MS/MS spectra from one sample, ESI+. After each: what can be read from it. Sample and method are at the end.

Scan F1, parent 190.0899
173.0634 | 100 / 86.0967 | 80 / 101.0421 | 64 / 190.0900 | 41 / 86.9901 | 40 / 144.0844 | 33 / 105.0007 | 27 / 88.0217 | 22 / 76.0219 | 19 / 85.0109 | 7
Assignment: Mass differences fit NH3 to 173.0634, CH2O2 to 144.0844. Main product ions: 173.0634 C8H13O2S+, 101.0421 C5H9S+, 86.0967 C5H12N+. Tentatively 2-(2-methylpropyl)-1,3-thiazolidine-4-carboxylic acid, CC(C)CC1NC(C(=O)O)CS1 (C8H15NO2S, [M+H]+). Class: Carboxylic acids and derivatives. Estimated probability 0.68. Elutes at 8.1 min.
Possible structures for C8H15NO2S [M+H]+ (probability): 2-(2-methylpropyl)-1,3-thiazolidine-4-carboxylic acid, CC(C)CC1NC(C(=O)O)CS1, p=0.68 | 2-butan-2-yl-1,3-thiazolidine-4-carboxylic acid, CCC(C)C1NC(C(=O)O)CS1, p=0.05 | not listed, p=0.27

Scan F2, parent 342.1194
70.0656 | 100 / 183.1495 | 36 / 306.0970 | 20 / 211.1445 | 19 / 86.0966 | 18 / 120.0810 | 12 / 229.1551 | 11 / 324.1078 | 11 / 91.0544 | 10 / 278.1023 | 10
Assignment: Mass differences fit H2O to 324.1078, CH2O2 + H2O to 278.1023. Ion C15H20NO8+, likely [M+H]+ of C15H19NO8; structure open. Estimated probability 0.86. Elutes at 8.1 min.
Possible structures for C15H19NO8 [M+H]+ (probability): O=C(O)C(Cc1ccccc1)NC(=O)C1OC(O)C(O)C(O)C1O (in silico), p=0.17 | O=C(O)C(Cc1ccccc1)NCC(=O)C(O)C(O)C(O)C(=O)O, p=0.04 | not listed, p=0.79

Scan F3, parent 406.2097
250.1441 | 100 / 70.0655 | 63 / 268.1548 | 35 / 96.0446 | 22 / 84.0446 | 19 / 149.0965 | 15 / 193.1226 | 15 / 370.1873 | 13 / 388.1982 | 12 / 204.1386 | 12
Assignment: Mass differences fit H2O to 388.1982, 2 H2O to 370.1873. Tentative composition C18H32NO9+. A better scan would help confirm this. Estimated probability 0.76. Elutes at 8.1 min.

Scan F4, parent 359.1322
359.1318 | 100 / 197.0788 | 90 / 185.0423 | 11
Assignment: Mass differences fit C6H10O5 to 197.0788. Fragment formulas: 197.0788 C8H14NaO4+, 185.0423 C6H10NaO5+. Ion C14H24NaO9+, likely [M+Na]+ of C14H24O9; structure open. Estimated probability 0.71. Elutes at 8.1 min.

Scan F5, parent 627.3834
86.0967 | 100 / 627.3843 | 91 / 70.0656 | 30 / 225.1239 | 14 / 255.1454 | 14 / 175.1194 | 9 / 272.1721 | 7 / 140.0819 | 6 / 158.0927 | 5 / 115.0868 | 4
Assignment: Fragment formulas: 225.1239 C11H17N2O3+, 175.1194 C6H15N4O2+, 86.0967 C5H12N+, 70.0656 C4H8N+. Tentative composition C28H51N8O8+. Estimated probability 0.81. Elutes at 8.2 min.

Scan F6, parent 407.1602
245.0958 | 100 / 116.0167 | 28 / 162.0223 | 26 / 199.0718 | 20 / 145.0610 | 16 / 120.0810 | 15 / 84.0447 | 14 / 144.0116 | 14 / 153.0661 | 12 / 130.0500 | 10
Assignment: Peaks explained: 245.0958 C10H17N2O3S+, 199.0718 C8H11N2O4+, 162.0223 C5H8NO3S+, 116.0167 C4H6NOS+. Tentative composition C15H27N4O7S+. Estimated probability 0.53. Elutes at 8.2 min.

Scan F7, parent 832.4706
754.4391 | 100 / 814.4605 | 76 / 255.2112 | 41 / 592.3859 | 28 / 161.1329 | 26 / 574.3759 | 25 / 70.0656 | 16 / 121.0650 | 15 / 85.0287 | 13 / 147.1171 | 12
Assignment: Mass differences fit H2O to 814.4605. Assigned ions: 814.4605 C41H68NO15+, 754.4391 C39H64NO13+, 592.3859 C33H54NO8+, 255.2112 C19H27+. Tentative composition C41H70NO16+. Estimated probability 0.78. Elutes at 8.2 min.

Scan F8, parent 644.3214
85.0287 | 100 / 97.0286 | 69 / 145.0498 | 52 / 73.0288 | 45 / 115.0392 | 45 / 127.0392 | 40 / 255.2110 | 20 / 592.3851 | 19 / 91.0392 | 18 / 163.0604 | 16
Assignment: Low-mass fragments fit 127.0392 C6H7O3+, 115.0392 C5H7O3+, 97.0286 C5H5O2+, 91.0392 C3H7O3+, 85.0287 C4H5O2+, 73.0288 C3H5O2+. Tentative formulas, best first: C38H46NO8+ (86% of fragment height). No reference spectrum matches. Elutes at 8.2 min.

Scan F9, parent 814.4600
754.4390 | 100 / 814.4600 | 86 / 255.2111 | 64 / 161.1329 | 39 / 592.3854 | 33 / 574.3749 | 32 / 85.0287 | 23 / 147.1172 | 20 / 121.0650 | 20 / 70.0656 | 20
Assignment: Mass differences fit C2H4O2 to 754.4390. Peaks explained: 754.4390 C39H64NO13+, 255.2111 C19H27+. Ion C41H68NO15+, likely [M+H]+ of C41H67NO15; structure open. Class: Steroids and steroid derivatives. Estimated probability 0.75. Elutes at 8.2 min.

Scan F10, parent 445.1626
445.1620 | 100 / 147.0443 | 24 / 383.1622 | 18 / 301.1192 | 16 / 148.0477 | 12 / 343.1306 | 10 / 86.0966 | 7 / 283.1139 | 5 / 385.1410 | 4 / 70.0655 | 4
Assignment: Mass differences fit C2H4O2 to 385.1410. Fragments: 385.1410 C15H26N2NaO6S+, 383.1622 C16H28N2NaO5S+, 343.1306 C13H24N2NaO5S+, 147.0443 C9H7O2+, 86.0966 C5H12N+, 70.0655 C4H8N+. Ion C17H30N2NaO8S+, likely [M+Na]+ of C17H30N2O8S; structure open. Estimated probability 0.80. Elutes at 8.2 min.
Possible structures for C17H30N2O8S [M+Na]+ (probability): CC(O)(CC(=O)O)CC(=O)SCCNC(=O)CCNC(=O)C(O)C(C)(C)CO (in silico), p=0.15 | not listed, p=0.85

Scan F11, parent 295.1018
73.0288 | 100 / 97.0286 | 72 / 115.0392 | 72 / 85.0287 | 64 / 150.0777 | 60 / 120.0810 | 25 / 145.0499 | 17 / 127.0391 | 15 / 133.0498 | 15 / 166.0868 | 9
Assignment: Mass differences fit C6H10O5 to 133.0498, C6H12O6 to 115.0392. Low-mass fragments fit 115.0392 C5H7O3+, 97.0286 C5H5O2+, 85.0287 C4H5O2+, 73.0288 C3H5O2+. Tentative formulas, best first: C11H19O9+ (76% of fragment height). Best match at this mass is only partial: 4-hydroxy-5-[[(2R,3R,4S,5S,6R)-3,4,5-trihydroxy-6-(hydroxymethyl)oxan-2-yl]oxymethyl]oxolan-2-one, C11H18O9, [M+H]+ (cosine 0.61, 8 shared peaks). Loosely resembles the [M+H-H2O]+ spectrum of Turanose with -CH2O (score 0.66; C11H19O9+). Elutes at 8.2 min.

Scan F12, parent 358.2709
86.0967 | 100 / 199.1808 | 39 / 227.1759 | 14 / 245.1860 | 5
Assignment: Fragment formulas: 245.1860 C12H25N2O3+, 227.1759 C12H23N2O2+, 199.1808 C11H23N2O+, 86.0967 C5H12N+. Ion C18H36N3O4+, likely [M+H]+ of C18H35N3O4; structure open. Estimated probability 0.98. Elutes at 8.2 min.
Possible structures for C18H35N3O4 [M+H]+ (probability): Leu-leu-leu, CC(C)CC(N)C(=O)NC(CC(C)C)C(=O)NC(CC(C)C)C(=O)O, p=0.15 | Ile-Ile-Ile, CCC(C)C(N)C(=O)NC(C(=O)NC(C(=O)O)C(C)CC)C(C)CC, p=0.04 | not listed, p=0.81

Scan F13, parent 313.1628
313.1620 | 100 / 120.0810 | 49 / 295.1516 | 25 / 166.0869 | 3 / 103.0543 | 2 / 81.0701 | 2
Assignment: Mass differences fit H2O to 295.1516. Low-mass fragments fit 120.0810 C8H10N+. Often a marker: 120.0810 (phenylalanine immonium); isomers are possible. Formula: undetermined. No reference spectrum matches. Elutes at 8.3 min.

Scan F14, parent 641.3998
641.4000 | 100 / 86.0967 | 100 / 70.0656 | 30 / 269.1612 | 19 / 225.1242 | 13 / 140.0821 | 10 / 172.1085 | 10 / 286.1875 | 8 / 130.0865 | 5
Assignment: Peaks explained: 286.1875 C12H24N5O3+, 225.1242 C11H17N2O3+, 172.1085 C7H14N3O2+, 140.0821 C6H10N3O+, 86.0967 C5H12N+, 70.0656 C4H8N+. Tentative composition C29H53N8O8+. Estimated probability 0.66. Elutes at 8.3 min.

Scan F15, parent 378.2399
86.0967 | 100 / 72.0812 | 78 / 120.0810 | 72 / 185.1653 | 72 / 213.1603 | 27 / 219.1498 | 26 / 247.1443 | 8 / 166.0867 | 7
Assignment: Assigned ions: 219.1498 C13H19N2O+, 213.1603 C11H21N2O2+, 185.1653 C10H21N2O+, 120.0810 C8H10N+, 86.0967 C5H12N+, 72.0812 C4H10N+. [M+H]+ of C20H31N3O4; a weak lead is Val-Ile-Phe, CCC(C)C(NC(=O)C(N)C(C)C)C(=O)NC(Cc1ccccc1)C(=O)O or something close to it. Class: Polypeptides. Estimated probability 0.52. Elutes at 8.3 min.
Possible structures for C20H31N3O4 [M+H]+ (probability): Val-Leu-Phe, CC(C)CC(NC(=O)C(N)C(C)C)C(=O)NC(Cc1ccccc1)C(=O)O, p=0.19 | Val-Ile-Phe, CCC(C)C(NC(=O)C(N)C(C)C)C(=O)NC(Cc1ccccc1)C(=O)O, p=0.08 | not listed, p=0.73

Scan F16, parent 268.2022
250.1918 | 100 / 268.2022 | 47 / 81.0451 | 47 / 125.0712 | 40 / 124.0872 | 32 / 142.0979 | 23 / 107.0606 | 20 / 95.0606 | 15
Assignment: Mass differences fit H2O to 250.1918. Main product ions: 250.1918 C14H24N3O+, 125.0712 C6H9N2O+, 81.0451 C4H5N2+. Tentatively CCCCCCCC(=O)NC(CO)Cc1cnc[nH]1 (C14H25N3O2, [M+H]+). Class: Fatty Acyls. Estimated probability 0.64. Elutes at 8.4 min.
Possible structures for C14H25N3O2 [M+H]+ (probability): CCCCCCCC(=O)NC(CO)Cc1cnc[nH]1, p=0.64 | not listed, p=0.36

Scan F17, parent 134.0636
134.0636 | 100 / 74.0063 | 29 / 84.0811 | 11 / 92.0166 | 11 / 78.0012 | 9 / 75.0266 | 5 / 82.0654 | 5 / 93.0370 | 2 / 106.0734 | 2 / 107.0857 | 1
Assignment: Mass differences fit C3H6 to 92.0166, C4H8 to 78.0012. Ion C5H12NOS+, likely [M+H]+ of C5H11NOS; structure open. Estimated probability 0.78. Elutes at 8.4 min.
Possible structures for C5H11NOS [M+H]+ (probability): CC(C)CC(=N)SO (in silico), p=0.18 | not listed, p=0.82

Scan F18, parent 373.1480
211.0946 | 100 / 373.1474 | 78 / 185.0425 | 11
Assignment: Mass differences fit C6H10O5 to 211.0946. Tentative composition C15H26NaO9+. A better scan would help confirm this. Estimated probability 0.75. Elutes at 8.5 min.

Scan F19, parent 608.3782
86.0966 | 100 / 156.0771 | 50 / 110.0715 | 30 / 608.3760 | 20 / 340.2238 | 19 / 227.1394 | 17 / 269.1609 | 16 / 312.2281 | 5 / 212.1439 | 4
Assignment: Ion C29H50N7O7+, likely [M+H]+ of C29H49N7O7; structure open. Class: Polypeptides. Estimated probability 0.73. Elutes at 8.5 min.

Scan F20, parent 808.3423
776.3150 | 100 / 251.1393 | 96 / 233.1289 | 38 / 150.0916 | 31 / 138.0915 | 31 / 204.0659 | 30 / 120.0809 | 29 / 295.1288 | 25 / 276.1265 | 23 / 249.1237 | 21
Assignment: Mass differences fit CH4O to 776.3150. Fragment formulas: 776.3150 C39H46N5O12+, 251.1393 C13H19N2O3+, 233.1289 C13H17N2O2+, 150.0916 C9H12NO+. Tentative composition C40H50N5O13+. Estimated probability 0.74. Elutes at 8.5 min.

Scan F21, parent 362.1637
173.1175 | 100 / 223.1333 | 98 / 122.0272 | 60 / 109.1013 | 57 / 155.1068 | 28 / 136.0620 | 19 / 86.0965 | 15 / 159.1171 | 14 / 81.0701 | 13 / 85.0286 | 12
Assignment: Tentative composition C16H28NO6S+. Estimated probability 0.52. Elutes at 8.5 min.

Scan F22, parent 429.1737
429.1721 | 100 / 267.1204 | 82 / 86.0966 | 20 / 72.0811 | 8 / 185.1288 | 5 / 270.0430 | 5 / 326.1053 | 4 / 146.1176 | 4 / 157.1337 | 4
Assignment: Mass differences fit C6H10O5 to 267.1204. Low-mass fragments fit 86.0966 C5H12N+, 72.0811 C4H10N+. Formula: undetermined. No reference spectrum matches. Elutes at 8.5 min.

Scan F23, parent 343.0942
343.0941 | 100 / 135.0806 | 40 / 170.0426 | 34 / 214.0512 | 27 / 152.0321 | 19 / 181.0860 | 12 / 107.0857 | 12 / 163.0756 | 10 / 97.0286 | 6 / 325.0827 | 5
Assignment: Mass differences fit H2O to 325.0827, C5H7NO3 to 214.0512. Fragments: 170.0426 C5H9NNaO4+, 135.0806 C9H11O+. Ion C12H20N2NaO6S+, likely [M+Na]+ of C12H20N2O6S; structure open. Estimated probability 0.78. Elutes at 8.5 min.

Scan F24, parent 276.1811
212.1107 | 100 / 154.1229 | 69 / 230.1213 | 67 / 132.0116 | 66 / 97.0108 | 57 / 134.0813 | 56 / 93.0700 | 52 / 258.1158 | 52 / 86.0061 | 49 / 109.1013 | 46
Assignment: Peaks explained: 154.1229 C9H16NO+, 134.0813 C5H12NO3+, 109.1013 C8H13+, 93.0700 C7H9+. Tentative composition C13H26NO5+. Elutes at 8.6 min.

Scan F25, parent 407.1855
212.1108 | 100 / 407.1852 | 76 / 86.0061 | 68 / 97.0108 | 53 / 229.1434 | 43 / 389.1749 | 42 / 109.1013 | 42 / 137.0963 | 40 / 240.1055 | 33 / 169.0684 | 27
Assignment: Mass differences fit H2O to 389.1749. Tentative formulas, best first: C17H31N2O7S+ (100% of fragment height). If right, neutral C17H30N2O7S, [M+H]+. Under C17H31N2O7S+: assigned ions: 389.1749 C17H29N2O6S+, 229.1434 C12H21O4+, 212.1108 C11H18NOS+, 109.1013 C8H13+, 97.0108 C5H5S+, 86.0061 C3H4NS+. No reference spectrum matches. Elutes at 8.6 min.

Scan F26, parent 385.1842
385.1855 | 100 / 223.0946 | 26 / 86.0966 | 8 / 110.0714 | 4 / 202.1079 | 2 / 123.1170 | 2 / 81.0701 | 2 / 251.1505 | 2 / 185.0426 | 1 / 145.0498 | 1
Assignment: Low-mass fragments fit 123.1170 C9H15+, 110.0714 C5H8N3+, 86.0966 C5H12N+, 81.0701 C6H9+. Often a marker: 110.0714 (histidine immonium), 86.0966 (leucine or isoleucine immonium); isomers are possible. Formula: undetermined. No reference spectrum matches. Elutes at 8.6 min.

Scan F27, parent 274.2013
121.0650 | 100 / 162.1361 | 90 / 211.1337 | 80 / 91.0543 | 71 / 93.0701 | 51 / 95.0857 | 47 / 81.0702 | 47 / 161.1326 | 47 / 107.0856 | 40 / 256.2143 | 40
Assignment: Fragments: 211.1337 C12H19O3+, 121.0650 C8H9O+, 93.0701 C7H9+, 91.0543 C7H7+. Tentative composition C14H28NO4+. Estimated probability 0.53. Elutes at 8.7 min.

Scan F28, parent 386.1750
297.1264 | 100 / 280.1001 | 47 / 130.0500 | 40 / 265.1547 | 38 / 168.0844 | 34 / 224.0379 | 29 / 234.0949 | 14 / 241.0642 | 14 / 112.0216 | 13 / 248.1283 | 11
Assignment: Low-mass fragments fit 130.0500 C5H8NO3+. Tentative formulas, best first: C17H28N3O5S+ (100% of fragment height). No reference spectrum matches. Elutes at 8.7 min.

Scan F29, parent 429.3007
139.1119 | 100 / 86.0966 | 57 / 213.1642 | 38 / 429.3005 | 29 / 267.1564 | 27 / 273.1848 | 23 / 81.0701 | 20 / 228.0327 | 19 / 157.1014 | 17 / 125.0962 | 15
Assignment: Low-mass fragments fit 157.1014 C12H13+, 139.1119 C9H15O+, 86.0966 C5H12N+, 81.0701 C6H9+. Often a marker: 86.0966 (leucine or isoleucine immonium); isomers are possible. Formula: undetermined. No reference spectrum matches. Elutes at 8.7 min.

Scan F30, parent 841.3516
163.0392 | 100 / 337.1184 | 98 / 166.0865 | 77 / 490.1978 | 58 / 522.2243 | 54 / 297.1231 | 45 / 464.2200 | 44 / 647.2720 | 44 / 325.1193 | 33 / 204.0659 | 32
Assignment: Assigned ions: 337.1184 C19H17N2O4+, 166.0865 C9H12NO2+, 163.0392 C9H7O3+. [M+H]+ of C41H52N4O15; a weak lead is COC(=O)C1C(=O)c2c([nH]c(Cc3[nH]c(C=O)c(C)c3CCOC3OC(CO)C(O)C(O)C3O)c2C)C1c1[nH]c(CC2NC(=O)C(C(O)CO)=C2C)c(C)c1CCC(=O)O or something close to it. Class: Tetrapyrroles and derivatives. Estimated probability 0.55. Elutes at 8.7 min.
Possible structures for C41H52N4O15 [M+H]+ (probability): COC(=O)C1C(=O)c2c([nH]c(Cc3[nH]c(C=O)c(C)c3CCOC3OC(CO)C(O)C(O)C3O)c2C)C1c1[nH]c(CC2NC(=O)C(C(O)CO)=C2C)c(C)c1CCC(=O)O, p=0.55 | COC(=O)C1C(=O)c2c([nH]c(Cc3[nH]c(C=O)c(C)c3CCO)c2C)C1c1[nH]c(CC2NC(=O)C(C(O)CO)=C2C)c(C)c1CCC(=O)OC1OC(CO)C(O)C(O)C1O (in silico), p=0.03 | not listed, p=0.42

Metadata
Organism listed for the study: Solanum lycopersicum
Acquired on: Q Exactive
Preparation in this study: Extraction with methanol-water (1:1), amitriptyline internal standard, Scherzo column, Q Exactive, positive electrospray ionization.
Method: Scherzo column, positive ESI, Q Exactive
Extract: methanol-water (1:1)
Title: Tomato Endophyte Positive Mode
Repository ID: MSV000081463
